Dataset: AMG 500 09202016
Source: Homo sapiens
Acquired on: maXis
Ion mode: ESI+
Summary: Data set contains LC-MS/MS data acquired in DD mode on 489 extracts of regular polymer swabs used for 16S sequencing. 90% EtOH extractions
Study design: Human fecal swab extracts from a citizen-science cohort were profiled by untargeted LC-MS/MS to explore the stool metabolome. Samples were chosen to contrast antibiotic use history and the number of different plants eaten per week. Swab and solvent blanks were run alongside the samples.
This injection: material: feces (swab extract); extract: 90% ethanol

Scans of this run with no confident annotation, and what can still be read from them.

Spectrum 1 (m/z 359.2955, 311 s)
359.296	999	C24H39O2+ precursor
357.261	155
341.285	157
323.274	173	C24H35+ loss of 2 H2O
299.221	314
299.176	114
289.218	90
249.186	93	C16H25O2+
243.113	98
221.153	103	C14H21O2+
209.154	138	C13H21O2+
203.179	87	C15H23+
195.137	347
193.126	89
191.176	96
181.124	238
179.180	265	C13H23+
177.168	232
175.150	89
163.149	206	C12H19+
151.113	123
149.132	451	C11H17+
145.103	119
137.132	177	C10H17+
135.117	476	C10H15+
123.117	417	C9H15+
121.101	481	C9H13+
119.086	129	C9H11+
109.102	984
107.086	383	C8H11+
95.085	739	C7H11+
93.069	190	C7H9+
83.085	200	C6H11+
82.071	87
81.070	584	C6H9+
79.055	109	C6H7+
Annotation: Composition C24H39O2+; not identified further.

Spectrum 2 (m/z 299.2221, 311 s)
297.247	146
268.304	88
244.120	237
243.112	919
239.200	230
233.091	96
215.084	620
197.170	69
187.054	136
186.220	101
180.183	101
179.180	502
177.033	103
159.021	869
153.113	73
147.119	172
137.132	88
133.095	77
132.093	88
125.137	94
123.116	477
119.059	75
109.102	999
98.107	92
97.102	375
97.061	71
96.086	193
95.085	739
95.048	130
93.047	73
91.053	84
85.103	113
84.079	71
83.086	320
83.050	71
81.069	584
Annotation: Composition C17H31O4+; not identified further. This scan alone may not settle the call.

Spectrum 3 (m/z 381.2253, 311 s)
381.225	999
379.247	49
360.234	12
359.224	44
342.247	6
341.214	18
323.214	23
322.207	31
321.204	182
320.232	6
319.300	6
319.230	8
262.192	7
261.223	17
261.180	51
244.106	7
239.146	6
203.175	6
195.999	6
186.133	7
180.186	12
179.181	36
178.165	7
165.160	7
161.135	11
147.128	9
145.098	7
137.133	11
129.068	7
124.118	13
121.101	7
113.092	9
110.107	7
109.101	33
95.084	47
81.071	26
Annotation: Tentative composition C19H34NaO6+. This scan alone may not settle the call.

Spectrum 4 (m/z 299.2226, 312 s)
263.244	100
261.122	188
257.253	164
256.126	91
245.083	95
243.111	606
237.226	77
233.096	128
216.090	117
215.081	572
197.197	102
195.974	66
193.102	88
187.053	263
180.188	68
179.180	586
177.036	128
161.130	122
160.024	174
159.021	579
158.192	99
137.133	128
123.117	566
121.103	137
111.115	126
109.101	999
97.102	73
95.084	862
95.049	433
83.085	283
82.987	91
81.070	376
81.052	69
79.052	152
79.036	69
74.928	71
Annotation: Composition C17H31O4+; not identified further. This scan alone may not settle the call.

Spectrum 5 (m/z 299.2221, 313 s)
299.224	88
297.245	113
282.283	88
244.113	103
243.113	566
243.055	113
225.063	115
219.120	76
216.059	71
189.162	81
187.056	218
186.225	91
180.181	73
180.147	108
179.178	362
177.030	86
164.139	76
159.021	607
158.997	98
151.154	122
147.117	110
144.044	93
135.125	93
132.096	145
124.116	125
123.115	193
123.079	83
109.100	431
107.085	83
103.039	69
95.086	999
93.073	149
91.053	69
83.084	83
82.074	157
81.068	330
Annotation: Tentative composition C17H31O4+.

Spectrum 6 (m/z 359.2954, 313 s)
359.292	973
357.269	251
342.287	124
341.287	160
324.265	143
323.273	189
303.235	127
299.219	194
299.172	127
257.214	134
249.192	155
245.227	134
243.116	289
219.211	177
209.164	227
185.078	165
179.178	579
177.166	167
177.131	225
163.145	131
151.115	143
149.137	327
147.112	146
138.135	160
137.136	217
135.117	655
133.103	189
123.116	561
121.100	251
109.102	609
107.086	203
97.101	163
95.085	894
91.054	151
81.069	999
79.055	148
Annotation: Neutral losses: 2 H2O to 323.273. Fragments with one fitting formula: 135.117 C10H15+, 123.116 C9H15+, 109.102 C8H13+, 97.101 C7H13+, 95.085 C7H11+, 91.054 C7H7+. Possible markers: 91.054 (benzyl or tropylium).

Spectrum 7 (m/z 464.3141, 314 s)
464.314	999	C23H47NO6P+ precursor
461.804	67
461.293	57
451.202	55
446.307	202
434.199	41
433.199	39
424.279	45
407.238	239
405.263	122
390.278	79
385.257	86
347.216	54
326.240	70
325.241	67	C22H31NO+•
311.311	112
310.311	213	C20H40NO+
293.299	87
292.301	534	C20H38N+
266.222	56
265.219	67
205.194	185
173.020	38
163.147	46
155.010	51	C3H8O5P+
149.133	245	C11H17+
142.026	40	C2H9NO4P+
135.117	84	C10H15+
133.083	100
123.118	60	C9H15+
121.102	105	C9H13+
109.101	87	C8H13+
95.085	170	C7H11+
93.069	64	C7H9+
83.085	63	C6H11+
81.069	108	C6H9+
Annotation: Tentatively the lipid LPE O-18:2 (C23H46NO6P, [M+H]+).

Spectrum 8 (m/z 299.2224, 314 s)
297.248	125
297.220	107
283.035	80
280.304	116
280.231	77
279.232	266
275.263	65
269.109	60
267.002	84
261.222	80
251.242	105
240.269	73
237.220	86
237.184	88	C15H25O2+ loss of C2H6O2
215.083	71
214.148	77
212.212	65
197.191	92	C13H25O+
195.169	65
179.180	999	C13H23+
168.113	58
165.129	58
163.153	79
161.128	144
124.119	67
123.117	544	C9H15+
113.098	71
109.100	833	C8H13+
107.086	211	C8H11+
99.082	84
98.104	94
97.100	333
95.085	196	C7H11+
83.086	140	C6H11+
82.036	86
81.069	387	C6H9+
Annotation: Tentative composition C17H31O4+.

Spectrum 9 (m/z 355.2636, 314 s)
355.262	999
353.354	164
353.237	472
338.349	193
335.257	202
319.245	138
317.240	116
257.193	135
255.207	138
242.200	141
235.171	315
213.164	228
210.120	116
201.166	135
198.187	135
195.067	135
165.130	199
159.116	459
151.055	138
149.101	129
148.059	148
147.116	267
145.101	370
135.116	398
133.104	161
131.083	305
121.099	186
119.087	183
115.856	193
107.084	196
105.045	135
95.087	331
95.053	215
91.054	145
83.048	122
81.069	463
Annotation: Composition C24H35O2+; not identified further.

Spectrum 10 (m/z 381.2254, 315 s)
381.225	999	C19H34NaO6+ precursor
379.332	14
379.248	51
360.689	6
359.225	7
349.267	6
335.194	6
334.286	5
322.211	25
321.203	153	C17H30NaO4+ loss of C2H4O2
320.230	9
319.220	9
262.185	6
261.182	7	C15H26NaO2+
245.212	9
197.194	13
180.185	10
179.181	25
175.154	9
157.101	6	C12H13+
149.133	6
137.134	7
133.104	8
126.093	7
123.116	25
121.107	6
118.991	5
113.093	6
111.116	8	C8H15+
109.102	17	C8H13+
98.985	8
95.086	22	C7H11+
85.100	9
83.083	6
83.011	9	C2H4NaO2+
81.070	29	C6H9+
Annotation: Tentative composition C19H34NaO6+. This scan alone may not settle the call.

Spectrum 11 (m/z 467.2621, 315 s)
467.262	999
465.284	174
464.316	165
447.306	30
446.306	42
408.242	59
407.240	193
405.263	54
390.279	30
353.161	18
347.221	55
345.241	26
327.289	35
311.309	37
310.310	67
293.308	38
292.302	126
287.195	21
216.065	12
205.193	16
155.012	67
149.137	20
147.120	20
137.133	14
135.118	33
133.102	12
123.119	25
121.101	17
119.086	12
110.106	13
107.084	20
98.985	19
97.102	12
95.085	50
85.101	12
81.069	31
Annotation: Tentative composition C23H40NaO8+.

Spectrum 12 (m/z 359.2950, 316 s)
359.295	999	C24H39O2+ precursor
341.282	176
323.272	126
263.199	140
250.187	57
249.185	108	C16H25O2+
245.228	82
235.169	54	C15H23O2+
223.168	49
209.152	104
203.180	59	C15H23+
195.139	181	C12H19O2+
189.165	101	C14H21+
181.122	71	C11H17O2+
179.179	94	C13H23+
177.165	148
175.149	49
169.124	63
163.148	202	C12H19+
161.134	66
159.118	54	C12H15+
149.132	301	C11H17+
137.133	48	C10H17+
135.116	401	C10H15+
133.101	71	C10H13+
123.116	195	C9H15+
121.101	260	C9H13+
119.087	53	C9H11+
109.102	228	C8H13+
107.086	108	C8H11+
96.089	60
95.086	328	C7H11+
93.069	108	C7H9+
83.085	79	C6H11+
81.070	125	C6H9+
79.054	64	C6H7+
Annotation: Tentatively Lithocholic acid, CC(CCC(=O)O)C1CCC2C3CCC4CC(O)CCC4(C)C3CCC12C (C24H40O3, [M+H-H2O]+).
Structure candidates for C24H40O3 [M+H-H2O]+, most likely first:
  0.59 Lithocholic acid, CC(CCC(=O)O)C1CCC2C3CCC4CC(O)CCC4(C)C3CCC12C
  0.04 CC(CCC(=O)O)C1CCC2C3CCC4CCCC(O)C4(C)C3CCC12C
  0.03 7alpha-Hydroxy-5beta-cholan-24-oic Acid, CC(CCC(=O)O)C1CCC2C3C(O)CC4CCCCC4(C)C3CCC12C
  0.34 something else

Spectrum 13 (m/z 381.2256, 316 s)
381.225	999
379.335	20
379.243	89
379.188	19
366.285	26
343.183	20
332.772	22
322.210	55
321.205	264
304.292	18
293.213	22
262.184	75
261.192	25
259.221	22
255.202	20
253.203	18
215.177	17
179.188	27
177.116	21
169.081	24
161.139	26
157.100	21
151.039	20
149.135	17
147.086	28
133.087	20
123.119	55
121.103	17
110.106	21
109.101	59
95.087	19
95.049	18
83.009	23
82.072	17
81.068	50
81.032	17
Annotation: Tentative composition C19H34NaO6+.

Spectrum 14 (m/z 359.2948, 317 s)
359.295	999	C24H39O2+ precursor
342.288	51
341.287	158
323.274	112	C24H35+ loss of 2 H2O
277.220	55
263.201	95	C17H27O2+ loss of C7H12
249.185	167	C16H25O2+
245.225	84
235.172	64
210.159	48
209.153	117	C13H21O2+
195.139	172	C12H19O2+
191.179	63	C14H23+
189.162	49
181.122	61	C11H17O2+
177.164	114	C13H21+
177.126	46
169.121	55	C10H17O2+
167.107	74	C10H15O2+
163.148	199	C12H19+
151.149	56
151.112	59	C10H15O+
149.132	287	C11H17+
147.115	54
137.133	70	C10H17+
136.122	48
135.117	241	C10H15+
133.101	79	C10H13+
123.118	102	C9H15+
121.101	228	C9H13+
119.085	48	C9H11+
109.101	183	C8H13+
107.085	99	C8H11+
95.085	211	C7H11+
93.069	59
81.069	252	C6H9+
Annotation: Tentatively Lithocholic acid, CC(CCC(=O)O)C1CCC2C3CCC4CC(O)CCC4(C)C3CCC12C (C24H40O3, [M+H-H2O]+).
Structure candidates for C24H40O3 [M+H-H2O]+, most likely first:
  0.52 Lithocholic acid, CC(CCC(=O)O)C1CCC2C3CCC4CC(O)CCC4(C)C3CCC12C
  0.04 CC(CCC(=O)O)C1CCC2C3CCC4(O)CCCCC4(C)C3CCC12C
  0.04 CC(CCC(=O)O)C1CCC2C3CCC4CCCC(O)C4(C)C3CCC12C
  0.40 something else

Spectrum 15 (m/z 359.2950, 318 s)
359.296	999	C24H39O2+ precursor
357.269	63
341.283	116	C24H37O+ loss of H2O
323.278	90
263.201	95	C17H27O2+ loss of C7H12
250.187	72
249.187	187
245.228	73
209.154	101	C13H21O2+
205.162	63
203.180	117	C15H23+
201.167	63
195.135	98
181.122	80	C11H17O2+
177.166	90
169.120	64
167.111	70
163.147	144	C12H19+
161.133	71	C12H17+
153.093	64
151.148	67	C11H19+
151.109	99
149.133	392	C11H17+
147.116	97
137.134	79
135.116	366	C10H15+
133.104	75
123.117	97	C9H15+
121.101	249	C9H13+
109.101	188	C8H13+
107.085	145	C8H11+
96.086	64
95.086	316	C7H11+
93.068	129
83.084	72
81.069	196	C6H9+
Annotation: Tentatively Lithocholic acid, CC(CCC(=O)O)C1CCC2C3CCC4CC(O)CCC4(C)C3CCC12C (C24H40O3, [M+H-H2O]+). Class: Steroids and steroid derivatives.
Structure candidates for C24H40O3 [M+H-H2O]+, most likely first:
  0.59 Lithocholic acid, CC(CCC(=O)O)C1CCC2C3CCC4CC(O)CCC4(C)C3CCC12C
  0.04 CC(CCC(=O)O)C1CCC2C3CCC4CCCC(O)C4(C)C3CCC12C
  0.03 7alpha-Hydroxy-5beta-cholan-24-oic Acid, CC(CCC(=O)O)C1CCC2C3C(O)CC4CCCCC4(C)C3CCC12C
  0.34 something else
